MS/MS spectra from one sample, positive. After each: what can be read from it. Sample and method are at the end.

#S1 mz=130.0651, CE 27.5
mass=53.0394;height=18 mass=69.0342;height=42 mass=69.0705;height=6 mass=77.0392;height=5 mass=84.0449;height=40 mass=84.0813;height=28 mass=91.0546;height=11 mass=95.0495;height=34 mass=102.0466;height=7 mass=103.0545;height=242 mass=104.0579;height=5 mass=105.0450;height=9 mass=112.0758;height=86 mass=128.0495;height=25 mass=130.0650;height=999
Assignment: Composition C9H8N+; not identified further.

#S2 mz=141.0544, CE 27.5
mass=55.0550;height=29 mass=56.0503;height=45 mass=59.0611;height=44 mass=60.0453;height=44 mass=67.0549;height=100[C5H7+ (C2H2O3 lost)] mass=68.0502;height=36 mass=68.9978;height=232[C3HO2+ (C4H8O lost)] mass=70.9606;height=32 mass=71.0499;height=46[C4H7O+ (C3H2O2 lost)] mass=81.0341;height=40[C5H5O+ (C2H4O2 lost)] mass=81.0705;height=100 mass=83.0608;height=59 mass=84.0449;height=34 mass=95.0495;height=30 mass=95.0609;height=31 mass=95.0859;height=62 mass=97.0287;height=31 mass=98.0368;height=77 mass=111.0079;height=999[C5H3O3+ (C2H6 lost)] mass=113.0236;height=95[C5H5O3+ (C2H4 lost)] mass=126.0312;height=524[C6H6O3+•] mass=141.0546;height=504[precursor]
Assignment: Likely formula C7H8O3 ([M+H]+, ion C7H9O3+). Confidence 0.70.

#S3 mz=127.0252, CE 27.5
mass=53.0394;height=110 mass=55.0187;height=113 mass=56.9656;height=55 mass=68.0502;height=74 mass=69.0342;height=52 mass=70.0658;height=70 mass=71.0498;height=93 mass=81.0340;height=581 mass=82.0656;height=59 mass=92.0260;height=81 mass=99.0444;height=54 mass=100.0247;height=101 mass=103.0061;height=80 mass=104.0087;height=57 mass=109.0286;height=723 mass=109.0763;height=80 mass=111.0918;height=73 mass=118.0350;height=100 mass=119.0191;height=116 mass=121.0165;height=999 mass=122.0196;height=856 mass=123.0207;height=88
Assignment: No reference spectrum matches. Formula: undetermined. By mass alone: 81.0340 C5H5O+.

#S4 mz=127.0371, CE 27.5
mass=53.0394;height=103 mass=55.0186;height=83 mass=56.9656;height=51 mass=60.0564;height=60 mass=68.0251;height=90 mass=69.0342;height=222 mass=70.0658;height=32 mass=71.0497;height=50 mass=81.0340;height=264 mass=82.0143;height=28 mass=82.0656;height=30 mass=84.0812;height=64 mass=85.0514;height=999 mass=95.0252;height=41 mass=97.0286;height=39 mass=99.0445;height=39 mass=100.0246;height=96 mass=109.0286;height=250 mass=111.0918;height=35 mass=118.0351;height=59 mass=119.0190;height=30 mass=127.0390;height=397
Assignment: Composition C6H7O3+; not identified further.

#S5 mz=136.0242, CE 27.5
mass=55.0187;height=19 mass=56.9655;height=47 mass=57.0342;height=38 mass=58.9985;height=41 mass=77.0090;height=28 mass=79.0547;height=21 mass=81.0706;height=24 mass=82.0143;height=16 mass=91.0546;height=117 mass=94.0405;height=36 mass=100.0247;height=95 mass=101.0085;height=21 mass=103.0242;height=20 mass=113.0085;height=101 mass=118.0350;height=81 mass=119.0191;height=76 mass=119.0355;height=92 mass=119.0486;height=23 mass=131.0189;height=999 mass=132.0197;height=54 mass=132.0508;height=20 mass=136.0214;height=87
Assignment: Likely magnesium adduct ion: MgC5H6NO2+. Confidence 0.58.

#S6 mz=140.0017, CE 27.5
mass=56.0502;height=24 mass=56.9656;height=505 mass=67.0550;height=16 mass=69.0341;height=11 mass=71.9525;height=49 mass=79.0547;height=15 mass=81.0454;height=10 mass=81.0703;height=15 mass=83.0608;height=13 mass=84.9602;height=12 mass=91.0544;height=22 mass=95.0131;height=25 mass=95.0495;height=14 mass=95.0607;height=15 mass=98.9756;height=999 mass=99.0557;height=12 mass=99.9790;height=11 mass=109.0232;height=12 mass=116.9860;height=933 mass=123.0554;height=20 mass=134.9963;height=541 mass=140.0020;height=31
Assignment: Likely inorganic or metal-containing ion. Confidence 0.80.

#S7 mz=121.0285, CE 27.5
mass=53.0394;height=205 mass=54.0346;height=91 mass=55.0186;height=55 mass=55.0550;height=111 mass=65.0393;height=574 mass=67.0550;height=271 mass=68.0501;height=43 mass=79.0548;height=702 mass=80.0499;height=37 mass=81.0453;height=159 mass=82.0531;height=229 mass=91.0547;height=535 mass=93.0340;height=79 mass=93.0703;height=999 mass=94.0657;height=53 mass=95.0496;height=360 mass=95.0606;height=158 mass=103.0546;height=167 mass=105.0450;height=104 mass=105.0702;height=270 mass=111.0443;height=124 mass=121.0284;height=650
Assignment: Composition C7H5O2+; not identified further. Much of the strong signal is not assigned to this ion.

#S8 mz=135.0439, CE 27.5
mass=53.0393;height=79[C4H5+ (C4H2O2 lost)] mass=55.0550;height=45 mass=63.0235;height=60[C5H3+ (C3H4O2 lost)] mass=65.0392;height=28 mass=67.0549;height=66 mass=79.0548;height=398[C6H7+ (C2O2 lost)] mass=81.0704;height=46 mass=89.0390;height=999[C7H5+ (CH2O2 lost)] mass=90.0423;height=32 mass=91.0546;height=275[C7H7+ (CO2 lost)] mass=93.0703;height=320 mass=95.0495;height=162 mass=105.0450;height=35 mass=105.0701;height=114 mass=107.0493;height=213[C7H7O+ (CO lost)] mass=107.0857;height=309 mass=109.0108;height=26 mass=109.0650;height=29 mass=117.0335;height=305[C8H5O+ (H2O lost)] mass=117.0701;height=28 mass=119.0855;height=90 mass=135.0439;height=594[precursor]
Assignment: Likely formula C8H6O2 ([M+H]+, ion C8H7O2+). Confidence 0.82.
Structure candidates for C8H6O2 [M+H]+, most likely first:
5% Phthalide, O=C1OCc2ccccc21
5% cycloocta-2,5,7-triene-1,4-dione, O=c1ccccc(=O)cc1
4% 4H-1-benzofuran-2-one, O=C1C=C2CC=CC=C2O1
3% Phthalaldehyde, O=Cc1ccccc1C=O
83% something else

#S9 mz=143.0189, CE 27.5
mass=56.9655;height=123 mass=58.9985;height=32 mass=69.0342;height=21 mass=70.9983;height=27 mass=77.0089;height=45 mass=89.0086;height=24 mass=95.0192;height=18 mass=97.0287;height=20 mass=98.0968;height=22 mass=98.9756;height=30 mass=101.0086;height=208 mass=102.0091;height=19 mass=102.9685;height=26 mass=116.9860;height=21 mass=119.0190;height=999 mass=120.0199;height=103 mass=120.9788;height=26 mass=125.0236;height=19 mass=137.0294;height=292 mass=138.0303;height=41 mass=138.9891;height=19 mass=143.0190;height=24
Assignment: Likely magnesium adduct ion: MgC4H7O4+. Confidence 0.52.

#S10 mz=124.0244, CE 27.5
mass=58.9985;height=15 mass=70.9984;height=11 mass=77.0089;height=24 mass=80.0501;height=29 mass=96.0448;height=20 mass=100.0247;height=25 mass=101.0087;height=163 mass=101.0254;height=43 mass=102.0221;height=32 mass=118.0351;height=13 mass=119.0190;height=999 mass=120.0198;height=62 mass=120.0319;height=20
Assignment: Likely magnesium adduct ion: MgC4H6NO2+. Confidence 0.91.

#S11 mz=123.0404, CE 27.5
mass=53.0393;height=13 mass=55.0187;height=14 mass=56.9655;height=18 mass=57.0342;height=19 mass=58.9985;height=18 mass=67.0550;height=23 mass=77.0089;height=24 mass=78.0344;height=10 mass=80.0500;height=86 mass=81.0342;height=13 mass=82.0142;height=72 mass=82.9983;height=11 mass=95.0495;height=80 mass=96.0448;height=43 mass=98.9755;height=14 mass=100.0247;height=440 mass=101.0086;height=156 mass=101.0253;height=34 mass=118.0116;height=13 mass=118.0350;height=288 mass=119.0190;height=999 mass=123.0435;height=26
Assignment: Likely magnesium adduct ion: MgC4H7N2O+. Confidence 0.82.

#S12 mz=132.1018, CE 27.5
mass=55.0550;height=61[C4H7+ (C2H7NO2 lost)] mass=56.9656;height=302 mass=60.0453;height=29 mass=69.0342;height=28 mass=69.0705;height=28 mass=70.0555;height=31 mass=72.0451;height=37 mass=72.0815;height=66[C4H10N+ (C2H4O2 lost)] mass=73.0655;height=52[C4H9O+ (C2H5NO lost)] mass=79.0548;height=68[C6H7+ (2 H2O + NH3 lost)] mass=81.0342;height=30 mass=81.0704;height=43 mass=86.0969;height=999[C5H12N+ (CH2O2 lost)] mass=87.1003;height=37 mass=90.0918;height=35 mass=91.0547;height=92 mass=95.0496;height=40 mass=100.0179;height=29 mass=100.0247;height=47 mass=105.0702;height=90 mass=114.0915;height=31 mass=118.0348;height=40
Assignment: Likely formula C6H13NO2 ([M+H]+, ion C6H14NO2+). Confidence 0.82.
Structure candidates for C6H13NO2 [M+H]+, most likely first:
7% Leucine, CC(C)CC(N)C(=O)O
4% Isoleucine, CCC(C)C(N)C(=O)O
89% something else

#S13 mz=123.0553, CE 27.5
mass=53.0394;height=16 mass=55.0186;height=30[C3H3O+ (C3H4N2 lost)] mass=56.9656;height=9 mass=65.0393;height=16 mass=67.0549;height=54[C5H7+ (CN2O lost)] mass=68.0502;height=8 mass=78.0344;height=19[C5H4N+ (CH3NO lost)] mass=79.0549;height=7 mass=80.0500;height=448[C5H6N+ (HNCO lost)] mass=81.0534;height=9 mass=82.0142;height=15 mass=95.0496;height=69 mass=95.0859;height=8 mass=96.0448;height=146[C5H6NO+ (HCN lost)] mass=100.0247;height=106 mass=101.0086;height=25 mass=101.0254;height=8 mass=105.0449;height=8 mass=106.0290;height=26[C6H4NO+ (NH3 lost)] mass=118.0350;height=81 mass=119.0190;height=226 mass=123.0553;height=999[precursor]
Assignment: [M+H]+ of C6H6N2O, probably Nicotinamide, NC(=O)c1cccnc1. Class: Pyridines and derivatives. Confidence 0.86.
Structure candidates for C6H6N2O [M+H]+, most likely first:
86% Nicotinamide, NC(=O)c1cccnc1
5% 4H-pyridine-4-carboxamide, NC(=O)C1C=C=NC=C1
9% something else

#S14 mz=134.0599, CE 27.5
mass=53.0393;height=24 mass=65.0393;height=85[C5H5+ (C3H3NO lost)] mass=79.0548;height=131[C6H7+ (C2HNO lost)] mass=87.0558;height=17 mass=89.0390;height=16 mass=91.0547;height=999[C7H7+ (HNCO lost)] mass=92.0581;height=43 mass=93.0702;height=20 mass=95.0494;height=39 mass=105.0338;height=19 mass=105.0450;height=10 mass=105.0701;height=32 mass=106.0417;height=18 mass=106.0654;height=478[C7H8N+ (CO lost)] mass=107.0494;height=70[C7H7O+ (HCN lost)] mass=107.0688;height=25 mass=107.0857;height=39 mass=109.0650;height=155 mass=116.0495;height=42[C8H6N+ (H2O lost)] mass=119.0605;height=64 mass=124.0519;height=30 mass=134.0600;height=538[precursor]
Assignment: Likely formula C8H7NO ([M+H]+, ion C8H8NO+). Class: Benzene and substituted derivatives. Confidence 0.79.
Structure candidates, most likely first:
39% 2-tolyl isocyanate, Cc1ccccc1N=C=O as [M+H]+
6% N-Methylanthranilic Acid, CNc1ccccc1C(=O)O as [M+H-H2O]+
4% 4-tolyl isocyanate, Cc1ccc(N=C=O)cc1 as [M+H]+
51% something else

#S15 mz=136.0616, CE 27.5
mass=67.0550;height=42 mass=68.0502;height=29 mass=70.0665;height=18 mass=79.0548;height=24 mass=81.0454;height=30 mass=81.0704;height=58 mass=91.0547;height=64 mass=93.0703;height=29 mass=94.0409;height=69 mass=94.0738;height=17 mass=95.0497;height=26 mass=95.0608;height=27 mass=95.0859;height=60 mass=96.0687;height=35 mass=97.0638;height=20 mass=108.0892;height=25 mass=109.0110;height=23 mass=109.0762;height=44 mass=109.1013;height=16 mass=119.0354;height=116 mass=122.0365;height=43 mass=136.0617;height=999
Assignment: Composition C5H6N5+; not identified further.

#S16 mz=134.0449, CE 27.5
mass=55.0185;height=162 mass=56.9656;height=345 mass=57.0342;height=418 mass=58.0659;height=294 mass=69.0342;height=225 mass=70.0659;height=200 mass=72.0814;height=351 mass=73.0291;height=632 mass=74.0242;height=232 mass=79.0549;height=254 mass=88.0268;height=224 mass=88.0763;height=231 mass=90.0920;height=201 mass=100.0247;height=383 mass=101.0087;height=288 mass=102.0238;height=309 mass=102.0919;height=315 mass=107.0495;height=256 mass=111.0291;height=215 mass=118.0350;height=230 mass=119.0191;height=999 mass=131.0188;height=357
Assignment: Tentative composition C4H8NO4+. This spectrum alone may not be enough to confirm it. Much of the strong signal is not assigned to this ion.

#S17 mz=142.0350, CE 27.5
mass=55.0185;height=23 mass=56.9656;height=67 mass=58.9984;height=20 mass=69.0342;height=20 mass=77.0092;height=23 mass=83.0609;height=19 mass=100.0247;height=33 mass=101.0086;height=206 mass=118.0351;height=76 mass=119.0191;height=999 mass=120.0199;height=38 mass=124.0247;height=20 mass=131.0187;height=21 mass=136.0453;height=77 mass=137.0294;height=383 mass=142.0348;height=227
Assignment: Likely magnesium adduct ion: MgC4H8NO3+. Confidence 0.95.

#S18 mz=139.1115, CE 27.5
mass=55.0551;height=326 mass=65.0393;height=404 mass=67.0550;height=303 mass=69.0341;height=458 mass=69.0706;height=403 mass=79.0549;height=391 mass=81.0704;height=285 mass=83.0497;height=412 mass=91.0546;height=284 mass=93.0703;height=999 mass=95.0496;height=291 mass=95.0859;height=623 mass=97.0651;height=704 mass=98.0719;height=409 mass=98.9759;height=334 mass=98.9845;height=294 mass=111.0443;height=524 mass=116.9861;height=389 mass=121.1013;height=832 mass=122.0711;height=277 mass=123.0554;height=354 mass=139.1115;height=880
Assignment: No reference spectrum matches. Formula: undetermined. Precursor loses H2O to 121.1013, C3H6 to 97.0651, C2H6O to 93.0703, C4H8 to 83.0497. By mass alone: 121.1013 C9H13+, 97.0651 C6H9O+, 95.0859 C7H11+, 95.0496 C6H7O+, 93.0703 C7H9+, 83.0497 C5H7O+, 81.0704 C6H9+.

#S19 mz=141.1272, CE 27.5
mass=55.0551;height=220[C4H7+ (C5H10O lost)] mass=57.0342;height=62[C3H5O+ (C6H12 lost)] mass=57.0708;height=115[C4H9+ (C5H8O lost)] mass=59.0610;height=63 mass=67.0549;height=502[C5H7+ (C4H10O lost)] mass=69.0706;height=85[C5H9+ (C4H8O lost)] mass=71.0498;height=699[C4H7O+ (C5H10 lost)] mass=71.0862;height=142[C5H11+ (C4H6O lost)] mass=79.0549;height=120[C6H7+ (C3H10O lost)] mass=81.0340;height=70 mass=81.0704;height=999[C6H9+ (C3H8O lost)] mass=83.0609;height=74 mass=84.0448;height=60 mass=85.0654;height=100[C5H9O+ (C4H8 lost)] mass=95.0496;height=98 mass=95.0859;height=128[C7H11+ (C2H6O lost)] mass=98.0717;height=56 mass=99.0555;height=58 mass=113.0235;height=175 mass=115.0545;height=87 mass=123.1171;height=85[C9H15+ (H2O lost)] mass=141.1272;height=67[precursor]
Assignment: Likely formula C9H16O ([M+H]+, ion C9H17O+). Confidence 0.89.
Structure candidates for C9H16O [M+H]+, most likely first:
19% 1-Nonen-4-one, C=CCC(=O)CCCCC
4% 5-methyloct-2-en-4-one, CC=CC(=O)C(C)CCC
77% something else

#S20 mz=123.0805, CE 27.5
mass=53.0394;height=66[C4H5+ (C4H6O lost)] mass=55.0550;height=163[C4H7+ (C4H4O lost)] mass=65.0393;height=44[C5H5+ (C3H6O lost)] mass=67.0549;height=670[C5H7+ (C3H4O lost)] mass=79.0548;height=209[C6H7+ (C2H4O lost)] mass=80.0501;height=214 mass=81.0341;height=58[C5H5O+ (C3H6 lost)] mass=81.0454;height=40 mass=81.0704;height=999[C6H9+ (C2H2O lost)] mass=83.0608;height=57 mass=93.0703;height=127[C7H9+ (CH2O lost)] mass=95.0495;height=652[C6H7O+ (C2H4 lost)] mass=95.0859;height=455[C7H11+ (CO lost)] mass=96.0448;height=118 mass=97.0763;height=34 mass=100.0247;height=51 mass=105.0699;height=34 mass=107.0606;height=40 mass=108.0572;height=47 mass=112.0395;height=60 mass=118.0352;height=37 mass=123.0806;height=660[precursor]
Assignment: Likely formula C8H10O ([M+H]+, ion C8H11O+). Confidence 0.83.
Structure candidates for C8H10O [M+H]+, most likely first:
6% 4-Ethylphenol, CCc1ccc(O)cc1
3% 2-Phenylethanol, OCCc1ccccc1
3% 2-Ethylphenol, CCc1ccccc1O
88% something else

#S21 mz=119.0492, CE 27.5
mass=53.0394;height=11 mass=65.0393;height=146[C5H5+ (C3H2O lost)] mass=79.0548;height=23 mass=91.0547;height=999[C7H7+ (CO lost)] mass=92.0581;height=43 mass=93.0703;height=19 mass=95.0494;height=21 mass=96.0529;height=10 mass=103.0546;height=45 mass=104.0625;height=35 mass=115.0544;height=21 mass=117.0701;height=81 mass=119.0492;height=181[precursor]
Assignment: Composition C8H7O+; not identified further. Confidence 1.00.
Structure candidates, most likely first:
30% Phenylacetic acid, O=C(O)Cc1ccccc1 as [M+H-H2O]+
4% 4-ethenylidenecyclohexa-2,5-dien-1-one, C=C=C1C=CC(=O)C=C1 as [M+H]+
66% something else

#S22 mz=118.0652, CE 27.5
mass=50.0159;height=28 mass=51.0235;height=67[C4H3+ (C4H5N lost)] mass=53.0394;height=499[C4H5+ (C4H3N lost)] mass=55.0185;height=30 mass=58.0658;height=21 mass=65.0392;height=49[C5H5+ (C3H3N lost)] mass=69.9508;height=66 mass=69.9549;height=42 mass=72.0813;height=49 mass=76.9336;height=100 mass=77.0391;height=56[C6H5+ (C2H3N lost)] mass=79.0546;height=34 mass=81.0339;height=50 mass=91.0547;height=999[C7H7+ (HCN lost)] mass=93.0704;height=30 mass=94.9439;height=28 mass=95.0496;height=855 mass=103.0545;height=82 mass=104.0623;height=68 mass=105.0450;height=174 mass=115.0542;height=44 mass=118.0652;height=732[precursor]
Assignment: Tentative composition C8H8N+. Confidence 0.64.

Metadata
Species named by the depositors: Catalpa ovata
Acquired on: Q Exactive
Data set: Reference metabolome of Catalpa ovata, several tissues, redundant spectra removed
